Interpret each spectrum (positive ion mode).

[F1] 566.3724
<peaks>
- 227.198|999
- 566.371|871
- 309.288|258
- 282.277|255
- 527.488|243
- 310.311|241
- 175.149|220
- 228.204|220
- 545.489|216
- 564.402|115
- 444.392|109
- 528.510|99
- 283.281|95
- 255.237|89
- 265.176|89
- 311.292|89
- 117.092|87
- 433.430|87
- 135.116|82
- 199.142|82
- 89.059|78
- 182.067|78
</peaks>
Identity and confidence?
Small ions: 135.116 C10H15+, 117.092 C6H13O2+, 89.059 C4H9O2+. No confident formula. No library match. Elutes at 8.6 min.

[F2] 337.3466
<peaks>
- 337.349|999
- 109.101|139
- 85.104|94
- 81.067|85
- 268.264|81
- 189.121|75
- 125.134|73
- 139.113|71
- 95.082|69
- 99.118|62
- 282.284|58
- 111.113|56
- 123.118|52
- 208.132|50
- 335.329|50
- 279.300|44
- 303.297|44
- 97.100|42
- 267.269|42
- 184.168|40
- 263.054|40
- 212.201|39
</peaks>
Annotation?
Small ions: 109.101 C8H13+. No confident formula. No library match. Elutes at 8.6 min.

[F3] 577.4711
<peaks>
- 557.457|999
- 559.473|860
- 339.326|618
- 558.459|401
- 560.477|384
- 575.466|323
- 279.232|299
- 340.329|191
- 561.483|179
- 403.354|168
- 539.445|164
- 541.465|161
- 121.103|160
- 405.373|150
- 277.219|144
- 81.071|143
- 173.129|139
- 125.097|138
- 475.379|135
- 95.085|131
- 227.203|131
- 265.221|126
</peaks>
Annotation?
Tentative composition C32H65O8+. A better scan would help confirm this. Some main peaks are unassigned, so the spectrum may be mixed. Elutes at 8.6 min.

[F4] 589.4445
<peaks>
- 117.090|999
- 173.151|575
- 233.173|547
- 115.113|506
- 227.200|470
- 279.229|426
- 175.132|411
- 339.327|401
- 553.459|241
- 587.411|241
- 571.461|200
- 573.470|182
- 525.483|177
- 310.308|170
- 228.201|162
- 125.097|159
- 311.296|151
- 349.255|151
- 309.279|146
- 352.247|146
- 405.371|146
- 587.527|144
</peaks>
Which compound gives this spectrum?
Tentative composition C36H61O6+. A better scan would help confirm this. Elutes at 8.6 min.

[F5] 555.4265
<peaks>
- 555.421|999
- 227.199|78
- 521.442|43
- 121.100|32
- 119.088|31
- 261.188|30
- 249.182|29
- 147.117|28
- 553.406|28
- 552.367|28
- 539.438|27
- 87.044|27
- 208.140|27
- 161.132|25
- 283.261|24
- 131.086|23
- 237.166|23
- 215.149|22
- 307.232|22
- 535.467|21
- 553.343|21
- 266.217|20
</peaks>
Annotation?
Tentative composition C30H60NaO7+. A better scan would help confirm this. Elutes at 8.6 min.

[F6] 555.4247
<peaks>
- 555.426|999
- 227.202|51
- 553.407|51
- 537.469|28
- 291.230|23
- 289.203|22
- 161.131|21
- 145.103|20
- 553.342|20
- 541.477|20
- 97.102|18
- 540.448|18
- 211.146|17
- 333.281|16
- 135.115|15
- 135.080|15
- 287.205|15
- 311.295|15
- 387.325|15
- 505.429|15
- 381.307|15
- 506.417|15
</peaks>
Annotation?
Composition C30H60NaO7+; not identified further. A better scan would help confirm this. Elutes at 8.7 min.

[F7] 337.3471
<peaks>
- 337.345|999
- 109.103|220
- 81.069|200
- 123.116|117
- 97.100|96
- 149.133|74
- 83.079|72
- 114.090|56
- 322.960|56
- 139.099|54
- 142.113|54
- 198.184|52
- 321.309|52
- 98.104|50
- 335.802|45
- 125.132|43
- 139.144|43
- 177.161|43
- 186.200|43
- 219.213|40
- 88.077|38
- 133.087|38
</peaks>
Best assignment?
Tentative composition C23H45O+. A better scan would help confirm this. Elutes at 8.7 min.

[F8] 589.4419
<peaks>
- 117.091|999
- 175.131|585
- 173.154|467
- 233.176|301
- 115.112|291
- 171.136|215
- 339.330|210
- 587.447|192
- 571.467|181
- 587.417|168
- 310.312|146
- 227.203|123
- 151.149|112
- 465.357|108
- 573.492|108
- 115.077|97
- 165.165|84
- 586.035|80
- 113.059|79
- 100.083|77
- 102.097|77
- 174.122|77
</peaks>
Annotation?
Tentative composition C36H61O6+. A better scan would help confirm this. Elutes at 8.7 min.

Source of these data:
Source: Homo sapiens
Acquired on: maXis impact HD
Run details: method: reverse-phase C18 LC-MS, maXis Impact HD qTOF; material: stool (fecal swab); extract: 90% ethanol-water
Study: American Gut Phase 1 - Metabolomics
Keywords: human, stool, fecal, metabolome
